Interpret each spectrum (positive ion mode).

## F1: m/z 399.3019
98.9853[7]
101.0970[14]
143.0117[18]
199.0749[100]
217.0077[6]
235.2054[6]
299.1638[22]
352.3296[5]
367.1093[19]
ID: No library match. Formula candidates: C18H44N2O5P+, score 0.09. RT = 2.9 min

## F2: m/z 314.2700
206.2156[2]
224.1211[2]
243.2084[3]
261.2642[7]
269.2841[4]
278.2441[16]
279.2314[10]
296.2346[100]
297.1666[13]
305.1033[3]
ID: Composition C18H36NO3+; not identified further. A better scan would help confirm this. Estimated probability 0.98. RT = 3.0 min

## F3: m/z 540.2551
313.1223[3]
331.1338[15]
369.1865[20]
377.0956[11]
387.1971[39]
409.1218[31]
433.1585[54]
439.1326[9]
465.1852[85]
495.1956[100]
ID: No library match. Formula candidates: C30H39NO6P+, score 0.09. Mass differences fit C2H7N to 495.1956. RT = 3.2 min

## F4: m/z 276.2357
105.0709[6] C8H9+
107.0867[6] C8H11+
109.1026[6] C8H13+
121.1025[12] C9H13+
123.1181[7] C9H15+
133.1025[8] C10H13+
135.1181[10] C10H15+
147.1184[11] C11H15+
148.1220[6]
149.1338[9] C11H17+
151.1136[6] C10H15O+
161.1342[13] C12H17+
162.1378[8]
163.1498[7] C12H19+
165.1294[7] C11H17O+
175.1500[7] C13H19+
176.1532[5]
177.1654[9] C13H21+ (C5H9NO lost)
179.1447[18] C12H19O+ (C6H11N lost)
193.1608[13] C13H21O+ (C5H9N lost)
231.2131[19] C17H27+ (CH3NO lost)
241.1978[25] C18H25+ (H2O + NH3 lost)
242.2007[15]
245.1199[23]
249.2239[100] C17H29O+ (HCN lost)
259.2084[38] C18H27O+ (NH3 lost)
260.2125[40]
276.2351[13] C18H30NO+ precursor
ID: Composition C18H30NO+; not identified further. A better scan would help confirm this. Estimated probability 0.93. RT = 3.6 min

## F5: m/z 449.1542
91.9196[2]
109.0773[7]
120.0126[2]
137.9376[2]
165.0152[2]
187.1282[2]
221.2556[3]
246.0454[2]
255.8453[3]
260.9950[15] C5H11O8P2+
297.8608[2]
337.0269[48] C11H15O8P2+
343.8365[3]
367.9698[3]
393.0903[100] C15H23O8P2+ (C4H8 lost)
449.1516[22] C19H31O8P2+ precursor
ID: Tentative composition C19H31O8P2+. A better scan would help confirm this. Estimated probability 0.69. RT = 3.8 min.
Ranked candidates for C19H30O8P2 [M+H]+: CC(C)(C)c1ccc(OP2(=O)OCC3(COP(=O)(O)OC3)CO2)c(C(C)(C)C)c1 (0.32); none of these (0.68)

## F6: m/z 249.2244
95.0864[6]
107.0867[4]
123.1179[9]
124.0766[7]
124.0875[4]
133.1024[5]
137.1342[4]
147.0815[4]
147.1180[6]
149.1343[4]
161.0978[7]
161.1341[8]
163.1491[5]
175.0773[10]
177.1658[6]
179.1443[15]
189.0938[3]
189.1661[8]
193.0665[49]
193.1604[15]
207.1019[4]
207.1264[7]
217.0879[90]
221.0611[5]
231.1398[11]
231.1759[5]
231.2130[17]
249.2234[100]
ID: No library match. No formula scored well. Mass differences fit H2O to 231.2130, C4H8 to 193.1604. RT = 3.8 min

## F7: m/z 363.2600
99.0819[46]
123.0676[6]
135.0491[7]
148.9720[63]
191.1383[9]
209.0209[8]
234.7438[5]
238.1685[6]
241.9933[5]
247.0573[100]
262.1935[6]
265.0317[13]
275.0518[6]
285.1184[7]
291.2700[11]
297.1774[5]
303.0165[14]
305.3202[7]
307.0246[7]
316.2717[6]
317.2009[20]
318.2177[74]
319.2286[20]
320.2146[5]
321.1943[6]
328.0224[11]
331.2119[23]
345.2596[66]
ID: Tentative composition C22H35O4+. A better scan would help confirm this. Much of the strong signal is not assigned to this ion. RT = 4.0 min

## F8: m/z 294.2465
231.2130[2]
241.1977[3]
249.2239[18] C17H29O+ (CH3NO lost)
259.2083[8] C18H27O+ (H2O + NH3 lost)
277.2191[100] C18H29O2+ (NH3 lost)
294.2433[8] C18H32NO2+ precursor
ID: Tentative composition C18H32NO2+. Estimated probability 0.80. RT = 4.0 min

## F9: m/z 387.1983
101.0610[6] C5H9O2+
166.8548[2]
175.0172[37] C6H8O4P+
227.0497[3]
231.0804[13] C10H16O4P+
270.7485[3]
275.0713[17] C11H16O6P+
331.1337[100] C15H24O6P+ (C4H8 lost)
336.8096[3]
351.7193[2]
385.2928[2]
ID: Tentative composition C19H32O6P+. Estimated probability 0.66. RT = 4.1 min.
Ranked candidates for C19H31O6P [M+H]+: CC(C)(C)c1ccc(OP2(=O)OCC(CO)(CO)CO2)c(C(C)(C)C)c1 (in silico) (0.18); none of these (0.82)

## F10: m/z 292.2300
208.2115[2]
239.2630[4]
257.1904[11] C18H25O+ (H2O + NH3 lost)
274.2311[20]
275.2274[100]
ID: Tentative composition C18H30NO2+. A better scan would help confirm this. Estimated probability 0.75. RT = 4.4 min

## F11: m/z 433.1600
98.9853[32] H4O4P+
117.0112[59]
147.0220[23] C5H8O3P+
165.0328[10] C5H10O4P+
175.0171[7] C6H8O4P+
208.9553[2]
210.9522[3]
227.0506[2]
231.0803[3]
241.0643[3] C11H14O4P+
244.9991[4] C5H11O7P2+
254.9852[1]
321.0318[29] C11H15O7P2+
347.0844[7] C14H21O6P2+ (C5H10O lost)
377.0952[69] C15H23O7P2+ (C4H8 lost)
433.1581[100] C19H31O7P2+ precursor
ID: Tentative composition C19H31O7P2+. Estimated probability 0.54. RT = 4.6 min.
Ranked candidates for C19H30O7P2 [M+H]+: CC(C)(C)c1ccc(OP2(=O)OCC3(COP(=O)(O)C3)CO2)c(C(C)(C)C)c1 (in silico) (0.16); none of these (0.84)

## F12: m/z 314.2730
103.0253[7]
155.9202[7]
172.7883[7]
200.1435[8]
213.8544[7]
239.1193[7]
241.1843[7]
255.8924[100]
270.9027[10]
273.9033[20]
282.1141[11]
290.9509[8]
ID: Tentative composition C18H36NO3+. Another ion of the same compound would help confirm this. RT = 4.6 min

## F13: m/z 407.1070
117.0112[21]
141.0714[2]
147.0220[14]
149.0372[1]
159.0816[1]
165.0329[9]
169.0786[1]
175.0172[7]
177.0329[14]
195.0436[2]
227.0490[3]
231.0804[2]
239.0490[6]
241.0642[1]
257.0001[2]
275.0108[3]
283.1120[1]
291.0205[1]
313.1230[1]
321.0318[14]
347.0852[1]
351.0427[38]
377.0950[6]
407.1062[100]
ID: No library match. No formula scored well. Mass differences fit CH2O to 377.0950, C4H8 to 351.0427. RT = 4.7 min

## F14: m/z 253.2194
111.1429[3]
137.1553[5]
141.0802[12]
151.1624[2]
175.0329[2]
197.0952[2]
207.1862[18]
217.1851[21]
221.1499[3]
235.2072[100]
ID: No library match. Formula candidates: C16H29O2+, score 0.60. If right, neutral C16H28O2, [M+H]+. RT = 4.7 min

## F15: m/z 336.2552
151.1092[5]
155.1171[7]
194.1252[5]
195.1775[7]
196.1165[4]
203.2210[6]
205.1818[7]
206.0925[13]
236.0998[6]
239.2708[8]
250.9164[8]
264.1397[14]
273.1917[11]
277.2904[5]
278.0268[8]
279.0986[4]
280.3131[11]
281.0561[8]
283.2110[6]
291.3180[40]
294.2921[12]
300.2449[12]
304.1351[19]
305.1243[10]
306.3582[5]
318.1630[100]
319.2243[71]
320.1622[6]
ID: Tentative composition C20H34NO3+. RT = 5.0 min

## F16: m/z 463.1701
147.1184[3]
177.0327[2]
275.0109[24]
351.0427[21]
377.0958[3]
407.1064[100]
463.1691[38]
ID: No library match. Formula candidates: C17H27N4O11+, score 0.12. Mass differences fit C4H8 to 407.1064. RT = 5.1 min

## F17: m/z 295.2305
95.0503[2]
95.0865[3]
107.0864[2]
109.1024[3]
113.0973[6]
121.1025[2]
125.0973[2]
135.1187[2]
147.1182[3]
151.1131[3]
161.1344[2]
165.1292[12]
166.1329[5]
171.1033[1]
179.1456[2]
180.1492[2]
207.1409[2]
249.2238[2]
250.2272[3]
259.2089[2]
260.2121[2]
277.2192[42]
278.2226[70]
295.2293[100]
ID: Ion C18H31O3+, likely [M+H]+ of C18H30O3; structure open. RT = 5.1 min

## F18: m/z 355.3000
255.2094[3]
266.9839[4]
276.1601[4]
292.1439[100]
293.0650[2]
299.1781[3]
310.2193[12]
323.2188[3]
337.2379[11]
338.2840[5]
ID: Reads as siloxane background ion. A better scan would help confirm this. Estimated probability 0.93. RT = 5.2 min

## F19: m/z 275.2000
95.0866[1] C7H11+
109.1027[1]
119.0868[1]
127.1130[2] C8H15O+
131.0867[1] C10H11+
133.0663[1] C9H9O+
133.1026[1] C10H13+
145.1029[1] C11H13+
147.0816[1]
149.0977[2] C10H13O+
159.1183[1] C12H15+
161.0977[1]
163.1135[2] C11H15O+
165.1293[1] C11H17O+
177.1293[2] C12H17O+ (C6H10O lost)
179.1449[14] C12H19O+ (C6H8O lost)
191.1451[1] C13H19O+ (C5H8O lost)
205.1243[1]
229.1975[1] C17H25+ (CH2O2 lost)
231.1770[3] C16H23O+ (C2H4O lost)
239.1827[1]
244.9993[1]
247.2084[20] C17H27O+ (CO lost)
257.1562[2]
257.1928[4] C18H25O+ (H2O lost)
275.2036[100] C18H27O2+ precursor
ID: Tentative composition C18H27O2+. Estimated probability 0.80. RT = 5.2 min

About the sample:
Organism: Mus musculus
Acquired on: LTQ Orbitrap Velos
Preparation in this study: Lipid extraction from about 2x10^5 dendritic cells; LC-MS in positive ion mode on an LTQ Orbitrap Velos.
Treatment: West Nile virus wild type (WNV-NY)
Time: 4 h
Material: dendritic cells
Method: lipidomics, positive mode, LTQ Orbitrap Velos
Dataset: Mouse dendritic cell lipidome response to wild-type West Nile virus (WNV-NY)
